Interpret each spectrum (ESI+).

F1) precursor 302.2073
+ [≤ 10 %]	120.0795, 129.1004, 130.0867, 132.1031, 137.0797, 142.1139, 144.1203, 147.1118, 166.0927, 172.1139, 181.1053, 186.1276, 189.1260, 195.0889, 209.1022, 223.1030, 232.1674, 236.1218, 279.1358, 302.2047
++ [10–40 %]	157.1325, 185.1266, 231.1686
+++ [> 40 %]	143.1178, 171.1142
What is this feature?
Likely formula C14H27N3O4 ([M+H]+, ion C14H28N3O4+). This scan alone may not settle the call. tR 180 s.
Ranked candidates for C14H27N3O4 [M+H]+: Ala-Leu-Val, CC(C)CC(NC(=O)C(C)N)C(=O)NC(C(=O)O)C(C)C, p=16% | Ala-Ile-Val, CCC(C)C(NC(=O)C(C)N)C(=O)NC(C(=O)O)C(C)C, p=8% | Ala-Val-Leu, CC(C)CC(NC(=O)C(NC(=O)C(C)N)C(C)C)C(=O)O, p=3% | none of these, p=73%

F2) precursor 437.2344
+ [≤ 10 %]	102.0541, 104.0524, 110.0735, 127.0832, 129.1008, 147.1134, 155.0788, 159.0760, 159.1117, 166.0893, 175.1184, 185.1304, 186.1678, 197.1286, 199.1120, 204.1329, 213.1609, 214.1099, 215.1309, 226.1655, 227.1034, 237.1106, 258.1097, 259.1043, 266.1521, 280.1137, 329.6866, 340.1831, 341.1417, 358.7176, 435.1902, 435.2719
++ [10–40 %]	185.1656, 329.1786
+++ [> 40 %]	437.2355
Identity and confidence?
Small ions: 159.0760 C6H11N2O3+, 102.0541 C4H8NO2+. Formula: undetermined. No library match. tR 200 s.

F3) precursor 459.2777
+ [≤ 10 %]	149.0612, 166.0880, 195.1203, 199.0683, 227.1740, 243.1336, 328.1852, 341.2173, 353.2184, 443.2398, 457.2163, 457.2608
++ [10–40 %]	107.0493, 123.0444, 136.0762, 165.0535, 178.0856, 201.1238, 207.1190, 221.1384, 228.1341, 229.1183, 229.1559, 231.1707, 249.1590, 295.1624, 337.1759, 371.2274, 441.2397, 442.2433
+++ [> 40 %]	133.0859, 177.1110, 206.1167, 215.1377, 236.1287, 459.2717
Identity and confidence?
The ion is C20H43O11+. This scan alone may not settle the call. tR 208 s.

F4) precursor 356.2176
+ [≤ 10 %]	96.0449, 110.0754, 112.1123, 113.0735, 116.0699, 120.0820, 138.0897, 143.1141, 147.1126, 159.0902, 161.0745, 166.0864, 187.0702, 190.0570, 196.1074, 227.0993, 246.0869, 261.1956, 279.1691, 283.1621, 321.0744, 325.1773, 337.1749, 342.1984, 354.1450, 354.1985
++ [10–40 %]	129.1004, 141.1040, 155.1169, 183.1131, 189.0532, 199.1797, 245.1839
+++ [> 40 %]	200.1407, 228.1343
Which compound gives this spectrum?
Ion formula probably C17H30N3O5+. This ion alone may not settle the call. tR 210 s.

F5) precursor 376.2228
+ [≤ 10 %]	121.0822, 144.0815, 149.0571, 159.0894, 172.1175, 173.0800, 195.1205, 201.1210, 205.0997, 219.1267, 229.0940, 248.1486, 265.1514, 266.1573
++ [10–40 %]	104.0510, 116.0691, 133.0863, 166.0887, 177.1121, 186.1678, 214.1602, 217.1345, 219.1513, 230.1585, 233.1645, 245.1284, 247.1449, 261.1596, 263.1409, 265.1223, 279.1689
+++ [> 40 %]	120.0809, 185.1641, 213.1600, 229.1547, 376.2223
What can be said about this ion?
Assigned ions: 229.1547 C11H21N2O3+, 213.1600 C11H21N2O2+, 185.1641 C10H21N2O+, 120.0809 C8H10N+. Ion formula probably C20H30N3O4+. tR 225 s.
Ranked candidates for C20H29N3O4 [M+H]+: Phe-Pro-Ile, CCC(C)C(NC(=O)C1CCCN1C(=O)C(N)Cc1ccccc1)C(=O)O, p=16% | CC(C)C(NC(=O)C1CCN(C(=O)C(N)Cc2ccccc2)CC1)C(=O)O, p=4% | none of these, p=80%

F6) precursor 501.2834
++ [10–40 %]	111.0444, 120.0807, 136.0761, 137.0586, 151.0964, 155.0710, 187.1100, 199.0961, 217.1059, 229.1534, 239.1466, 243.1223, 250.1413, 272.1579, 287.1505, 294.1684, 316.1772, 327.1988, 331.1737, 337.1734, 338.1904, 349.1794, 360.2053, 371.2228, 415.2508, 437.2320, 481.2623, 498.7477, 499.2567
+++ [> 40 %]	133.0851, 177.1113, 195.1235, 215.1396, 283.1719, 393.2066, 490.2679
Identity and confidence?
Small ions: 136.0761 C8H10NO+, 120.0807 C8H10N+, 111.0444 C6H7O2+. Possible markers: 136.0761 (tyrosine immonium), 120.0807 (phenylalanine immonium). Formula: undetermined. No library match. tR 230 s.

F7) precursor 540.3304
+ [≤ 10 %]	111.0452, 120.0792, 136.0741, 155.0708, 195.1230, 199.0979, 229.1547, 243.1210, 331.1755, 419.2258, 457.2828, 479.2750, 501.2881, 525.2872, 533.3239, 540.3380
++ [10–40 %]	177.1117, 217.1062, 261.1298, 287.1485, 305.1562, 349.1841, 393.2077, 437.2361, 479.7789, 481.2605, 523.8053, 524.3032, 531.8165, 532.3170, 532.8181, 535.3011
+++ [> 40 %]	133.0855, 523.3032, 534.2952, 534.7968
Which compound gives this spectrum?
Neutral losses: NH3 to 523.3032. Small ions: 155.0708 C8H11O3+. Formula: undetermined. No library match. tR 234 s.

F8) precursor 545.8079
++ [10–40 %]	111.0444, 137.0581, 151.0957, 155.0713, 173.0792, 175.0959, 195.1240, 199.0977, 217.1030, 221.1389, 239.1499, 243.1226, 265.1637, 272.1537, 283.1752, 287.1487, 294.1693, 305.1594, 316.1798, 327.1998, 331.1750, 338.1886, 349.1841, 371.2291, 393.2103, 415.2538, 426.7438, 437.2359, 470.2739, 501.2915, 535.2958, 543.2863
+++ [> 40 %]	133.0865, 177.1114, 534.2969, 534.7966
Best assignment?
Small ions: 133.0865 C6H13O3+, 111.0444 C6H7O2+. Possible markers: 133.0865 (polyethylene glycol unit). Formula: undetermined. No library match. tR 234 s.

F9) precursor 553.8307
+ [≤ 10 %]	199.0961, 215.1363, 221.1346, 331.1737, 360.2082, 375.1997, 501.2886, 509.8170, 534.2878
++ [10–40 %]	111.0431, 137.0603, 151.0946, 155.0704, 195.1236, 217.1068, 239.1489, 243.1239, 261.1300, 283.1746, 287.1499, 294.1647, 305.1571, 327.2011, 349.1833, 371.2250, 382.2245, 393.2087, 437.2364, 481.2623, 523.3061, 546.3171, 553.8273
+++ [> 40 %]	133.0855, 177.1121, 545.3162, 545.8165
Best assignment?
Small ions: 155.0704 C8H11O3+, 137.0603 C8H9O2+. Formula: undetermined. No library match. tR 235 s.

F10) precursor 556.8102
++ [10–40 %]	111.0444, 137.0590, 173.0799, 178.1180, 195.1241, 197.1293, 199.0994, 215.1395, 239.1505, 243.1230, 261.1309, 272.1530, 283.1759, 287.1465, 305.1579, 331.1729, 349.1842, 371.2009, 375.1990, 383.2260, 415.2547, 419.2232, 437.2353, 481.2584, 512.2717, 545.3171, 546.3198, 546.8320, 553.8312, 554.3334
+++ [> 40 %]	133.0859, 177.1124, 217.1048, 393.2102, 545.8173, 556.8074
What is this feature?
Small ions: 133.0859 C6H13O3+, 111.0444 C6H7O2+. Possible markers: 133.0859 (polyethylene glycol unit). Formula: undetermined. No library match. tR 235 s.

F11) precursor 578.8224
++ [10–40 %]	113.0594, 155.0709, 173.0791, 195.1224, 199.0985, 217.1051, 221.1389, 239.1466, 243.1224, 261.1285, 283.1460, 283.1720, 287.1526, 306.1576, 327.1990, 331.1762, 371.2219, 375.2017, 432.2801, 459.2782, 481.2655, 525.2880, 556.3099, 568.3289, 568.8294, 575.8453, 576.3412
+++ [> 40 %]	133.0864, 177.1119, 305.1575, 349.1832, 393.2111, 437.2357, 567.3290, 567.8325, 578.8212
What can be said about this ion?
Small ions: 155.0709 C8H11O3+, 133.0864 C6H13O3+. Possible markers: 133.0864 (polyethylene glycol unit). Formula: undetermined. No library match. tR 237 s.

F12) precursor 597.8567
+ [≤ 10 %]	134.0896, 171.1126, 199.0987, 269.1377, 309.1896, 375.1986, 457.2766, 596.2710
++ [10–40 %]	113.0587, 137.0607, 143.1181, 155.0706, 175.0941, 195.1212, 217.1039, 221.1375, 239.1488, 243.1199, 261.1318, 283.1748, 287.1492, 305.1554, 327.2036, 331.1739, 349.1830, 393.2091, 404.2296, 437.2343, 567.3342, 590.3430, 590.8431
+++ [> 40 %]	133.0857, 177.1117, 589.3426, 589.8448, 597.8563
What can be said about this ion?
Small ions: 155.0706 C8H11O3+, 143.1181 C7H15N2O+. Formula: undetermined. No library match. tR 238 s.

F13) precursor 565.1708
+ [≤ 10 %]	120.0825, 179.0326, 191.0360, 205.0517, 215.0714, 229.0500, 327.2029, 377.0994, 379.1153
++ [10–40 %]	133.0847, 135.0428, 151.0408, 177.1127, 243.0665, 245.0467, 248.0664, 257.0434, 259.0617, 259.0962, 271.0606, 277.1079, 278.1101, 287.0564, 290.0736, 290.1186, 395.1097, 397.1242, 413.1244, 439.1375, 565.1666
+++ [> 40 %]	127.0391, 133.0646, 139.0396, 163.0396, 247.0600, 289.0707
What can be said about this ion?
Main product ions: 289.0707 C15H13O6+, 247.0600 C13H11O5+, 133.0646 C9H9O+. Likely formula C30H28O11 ([M+H]+, ion C30H29O11+). tR 240 s.

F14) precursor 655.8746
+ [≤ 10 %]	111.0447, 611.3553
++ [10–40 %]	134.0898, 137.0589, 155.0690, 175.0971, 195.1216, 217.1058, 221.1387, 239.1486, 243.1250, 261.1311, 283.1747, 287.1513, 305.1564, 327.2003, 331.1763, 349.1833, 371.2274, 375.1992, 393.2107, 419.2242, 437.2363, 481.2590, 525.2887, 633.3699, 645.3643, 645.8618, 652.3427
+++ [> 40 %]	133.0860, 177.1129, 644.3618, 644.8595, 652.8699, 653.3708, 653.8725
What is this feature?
Small ions: 133.0860 C6H13O3+, 111.0447 C6H7O2+. Possible markers: 133.0860 (polyethylene glycol unit). Formula: undetermined. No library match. tR 242 s.

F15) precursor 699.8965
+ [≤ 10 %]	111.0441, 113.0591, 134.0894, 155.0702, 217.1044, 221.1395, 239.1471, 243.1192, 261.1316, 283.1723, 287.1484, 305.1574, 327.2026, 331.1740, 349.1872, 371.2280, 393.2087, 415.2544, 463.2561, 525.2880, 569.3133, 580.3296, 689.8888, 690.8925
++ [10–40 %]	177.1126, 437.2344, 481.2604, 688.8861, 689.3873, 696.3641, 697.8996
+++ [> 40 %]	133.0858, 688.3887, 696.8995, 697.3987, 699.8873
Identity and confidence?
Small ions: 155.0702 C8H11O3+, 133.0858 C6H13O3+, 111.0441 C6H7O2+. Possible markers: 133.0858 (polyethylene glycol unit). Formula: undetermined. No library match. tR 245 s.

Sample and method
Species: Homo sapiens
MS platform: maXis
Study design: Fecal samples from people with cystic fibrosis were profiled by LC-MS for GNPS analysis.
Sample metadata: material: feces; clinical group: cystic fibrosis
Project: CF Fecal study
